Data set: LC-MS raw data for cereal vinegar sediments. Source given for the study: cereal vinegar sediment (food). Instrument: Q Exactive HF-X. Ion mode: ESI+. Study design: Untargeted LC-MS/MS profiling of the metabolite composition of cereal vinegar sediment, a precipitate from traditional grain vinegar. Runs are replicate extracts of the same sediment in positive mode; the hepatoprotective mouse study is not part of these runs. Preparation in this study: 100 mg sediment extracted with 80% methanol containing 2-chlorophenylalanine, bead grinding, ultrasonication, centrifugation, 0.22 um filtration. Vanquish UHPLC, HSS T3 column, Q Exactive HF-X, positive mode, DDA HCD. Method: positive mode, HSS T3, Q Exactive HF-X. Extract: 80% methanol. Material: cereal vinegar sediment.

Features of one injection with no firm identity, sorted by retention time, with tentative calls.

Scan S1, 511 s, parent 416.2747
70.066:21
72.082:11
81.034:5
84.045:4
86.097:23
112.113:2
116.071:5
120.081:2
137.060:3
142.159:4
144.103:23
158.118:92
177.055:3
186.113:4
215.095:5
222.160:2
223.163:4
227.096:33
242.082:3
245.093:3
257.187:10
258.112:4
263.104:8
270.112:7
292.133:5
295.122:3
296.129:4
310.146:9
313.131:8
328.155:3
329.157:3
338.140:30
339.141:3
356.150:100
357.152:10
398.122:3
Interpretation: Ion C20H38N3O6+, likely [M+H]+ of C20H37N3O6; structure open. This scan alone may not settle the call. Confidence 0.75.

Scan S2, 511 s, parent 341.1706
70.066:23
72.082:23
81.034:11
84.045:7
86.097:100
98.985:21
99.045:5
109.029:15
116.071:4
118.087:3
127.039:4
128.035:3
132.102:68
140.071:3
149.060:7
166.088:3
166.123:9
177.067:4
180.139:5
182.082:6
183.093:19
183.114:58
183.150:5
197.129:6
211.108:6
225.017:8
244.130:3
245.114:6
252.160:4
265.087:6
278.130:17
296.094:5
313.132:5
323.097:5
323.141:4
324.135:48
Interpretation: Tentative composition C16H25N2O6+. This ion alone may not settle the call. Confidence 0.64.

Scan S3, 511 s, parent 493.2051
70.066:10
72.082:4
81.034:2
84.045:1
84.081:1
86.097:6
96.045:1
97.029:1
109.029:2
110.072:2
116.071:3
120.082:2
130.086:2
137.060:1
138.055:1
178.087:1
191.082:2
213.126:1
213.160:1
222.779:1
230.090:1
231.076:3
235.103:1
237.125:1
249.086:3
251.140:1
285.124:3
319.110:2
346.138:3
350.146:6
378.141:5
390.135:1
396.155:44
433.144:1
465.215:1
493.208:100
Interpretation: Low-mass fragments fit 86.097 C5H12N+, 72.082 C4H10N+, 70.066 C4H8N+.

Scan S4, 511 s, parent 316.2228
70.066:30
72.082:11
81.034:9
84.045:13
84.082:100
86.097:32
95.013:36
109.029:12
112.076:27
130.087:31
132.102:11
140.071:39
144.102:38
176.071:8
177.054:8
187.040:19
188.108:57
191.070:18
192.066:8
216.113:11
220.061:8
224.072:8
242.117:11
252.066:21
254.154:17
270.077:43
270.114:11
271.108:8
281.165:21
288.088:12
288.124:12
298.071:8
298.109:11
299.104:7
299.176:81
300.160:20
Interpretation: Tentative composition C15H30N3O4+. The call may need more than this one scan. Confidence 0.65.

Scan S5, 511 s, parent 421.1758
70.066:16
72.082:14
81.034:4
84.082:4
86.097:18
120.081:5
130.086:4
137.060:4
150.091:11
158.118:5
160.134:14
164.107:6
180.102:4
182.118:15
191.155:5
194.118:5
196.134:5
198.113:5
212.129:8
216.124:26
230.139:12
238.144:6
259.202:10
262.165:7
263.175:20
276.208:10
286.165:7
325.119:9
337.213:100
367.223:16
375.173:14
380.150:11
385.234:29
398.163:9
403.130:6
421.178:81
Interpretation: Neutral losses: CH2O2 to 375.173. Low-mass fragments fit 86.097 C5H12N+, 72.082 C4H10N+, 70.066 C4H8N+.

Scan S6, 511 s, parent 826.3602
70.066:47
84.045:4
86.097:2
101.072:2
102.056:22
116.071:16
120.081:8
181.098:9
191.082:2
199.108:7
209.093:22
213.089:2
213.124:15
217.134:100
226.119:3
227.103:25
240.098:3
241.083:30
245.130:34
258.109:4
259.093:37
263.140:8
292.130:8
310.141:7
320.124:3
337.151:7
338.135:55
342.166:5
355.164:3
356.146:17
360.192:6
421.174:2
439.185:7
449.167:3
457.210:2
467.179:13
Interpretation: Low-mass fragments fit 116.071 C5H10NO2+, 102.056 C4H8NO2+, 70.066 C4H8N+.

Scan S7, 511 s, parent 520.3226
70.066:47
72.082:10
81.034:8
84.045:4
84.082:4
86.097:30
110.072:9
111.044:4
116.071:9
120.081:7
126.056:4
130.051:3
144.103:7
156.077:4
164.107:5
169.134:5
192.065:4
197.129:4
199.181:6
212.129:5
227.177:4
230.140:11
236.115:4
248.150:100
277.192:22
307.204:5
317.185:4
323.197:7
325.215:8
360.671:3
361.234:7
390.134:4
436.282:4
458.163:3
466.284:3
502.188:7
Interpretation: Low-mass fragments fit 86.097 C5H12N+, 72.082 C4H10N+, 70.066 C4H8N+.

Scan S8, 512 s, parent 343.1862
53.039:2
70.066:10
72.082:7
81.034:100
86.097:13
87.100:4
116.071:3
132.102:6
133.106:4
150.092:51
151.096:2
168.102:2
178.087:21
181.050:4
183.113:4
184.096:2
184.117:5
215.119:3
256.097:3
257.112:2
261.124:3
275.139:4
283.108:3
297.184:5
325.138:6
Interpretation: Ion C16H27N2O6+, likely [M+H]+ of C16H26N2O6; structure open. This scan alone may not settle the call. Confidence 0.87.

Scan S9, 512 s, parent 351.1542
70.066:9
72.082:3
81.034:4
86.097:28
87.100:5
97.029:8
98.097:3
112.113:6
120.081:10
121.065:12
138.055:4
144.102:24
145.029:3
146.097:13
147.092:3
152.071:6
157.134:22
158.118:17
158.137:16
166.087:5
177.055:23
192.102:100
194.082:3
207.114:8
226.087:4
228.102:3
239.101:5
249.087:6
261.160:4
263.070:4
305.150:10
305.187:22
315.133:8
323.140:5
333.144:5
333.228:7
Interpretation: Low-mass fragments fit 157.134 C8H17N2O+, 144.102 C7H14NO2+, 86.097 C5H12N+. Candidate ion formulas, none certain: C17H23N2O6+ (75% of fragment height). If right, neutral C17H22N2O6, [M+H]+.

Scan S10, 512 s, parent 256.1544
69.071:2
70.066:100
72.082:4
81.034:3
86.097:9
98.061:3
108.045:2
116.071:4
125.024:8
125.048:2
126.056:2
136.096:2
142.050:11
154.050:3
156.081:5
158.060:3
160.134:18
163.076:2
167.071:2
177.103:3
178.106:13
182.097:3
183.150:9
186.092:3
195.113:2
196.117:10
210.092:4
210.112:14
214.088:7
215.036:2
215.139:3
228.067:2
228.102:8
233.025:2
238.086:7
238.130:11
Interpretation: Tentative composition C13H22NO4+. This ion alone may not settle the call. Confidence 0.89.

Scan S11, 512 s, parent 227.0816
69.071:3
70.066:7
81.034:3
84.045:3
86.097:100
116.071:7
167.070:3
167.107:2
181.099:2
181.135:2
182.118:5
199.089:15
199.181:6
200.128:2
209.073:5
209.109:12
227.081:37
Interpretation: Neutral losses: CO to 199.089. Tentative composition C13H11N2O2+. This scan alone may not settle the call. Much of the strong signal is not assigned to this ion.

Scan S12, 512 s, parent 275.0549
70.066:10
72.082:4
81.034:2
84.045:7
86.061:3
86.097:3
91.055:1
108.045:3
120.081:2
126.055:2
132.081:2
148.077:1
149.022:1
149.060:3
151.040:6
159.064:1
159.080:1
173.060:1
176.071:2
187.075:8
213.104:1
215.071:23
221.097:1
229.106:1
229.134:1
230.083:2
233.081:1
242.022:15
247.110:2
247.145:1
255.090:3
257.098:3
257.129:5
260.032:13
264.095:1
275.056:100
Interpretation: Reads as calcium adduct ion (CaC8H15N2O6+). Confidence 0.61.

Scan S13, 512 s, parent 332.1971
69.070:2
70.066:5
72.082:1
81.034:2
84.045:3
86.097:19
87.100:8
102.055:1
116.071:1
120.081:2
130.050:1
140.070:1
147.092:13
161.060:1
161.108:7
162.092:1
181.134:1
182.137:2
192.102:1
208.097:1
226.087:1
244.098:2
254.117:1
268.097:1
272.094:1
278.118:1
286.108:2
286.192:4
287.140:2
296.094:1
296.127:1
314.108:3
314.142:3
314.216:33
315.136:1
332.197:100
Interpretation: Neutral losses: CH2O2 to 286.192. Tentative composition C18H26N3O3+. This ion alone may not settle the call. Confidence 0.71.

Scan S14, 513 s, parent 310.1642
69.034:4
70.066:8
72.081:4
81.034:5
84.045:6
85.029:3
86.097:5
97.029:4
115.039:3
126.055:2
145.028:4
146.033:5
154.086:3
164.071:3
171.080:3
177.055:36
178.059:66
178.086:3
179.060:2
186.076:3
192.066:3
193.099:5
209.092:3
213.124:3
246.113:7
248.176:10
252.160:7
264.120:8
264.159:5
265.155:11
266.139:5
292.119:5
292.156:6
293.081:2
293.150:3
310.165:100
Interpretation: Low-mass fragments fit 86.097 C5H12N+, 84.045 C4H6NO+, 70.066 C4H8N+.

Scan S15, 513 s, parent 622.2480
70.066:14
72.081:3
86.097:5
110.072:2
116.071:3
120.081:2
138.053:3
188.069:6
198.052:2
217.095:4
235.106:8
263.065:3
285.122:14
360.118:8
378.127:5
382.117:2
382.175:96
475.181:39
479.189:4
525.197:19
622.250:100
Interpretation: Low-mass fragments fit 86.097 C5H12N+, 70.066 C4H8N+.

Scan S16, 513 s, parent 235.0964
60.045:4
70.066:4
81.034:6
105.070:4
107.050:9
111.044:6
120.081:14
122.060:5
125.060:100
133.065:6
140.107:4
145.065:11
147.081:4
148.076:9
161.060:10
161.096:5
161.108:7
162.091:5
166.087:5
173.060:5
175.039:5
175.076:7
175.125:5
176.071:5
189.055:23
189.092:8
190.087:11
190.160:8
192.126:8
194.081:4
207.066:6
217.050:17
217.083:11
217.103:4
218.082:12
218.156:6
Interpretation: Neutral losses: C2H6O to 189.055. Low-mass fragments fit 125.060 C7H9O2+, 107.050 C7H7O+. Candidate ion formulas, none certain: C13H15O4+ (54% of fragment height). If right, neutral C13H14O4, [M+H]+.
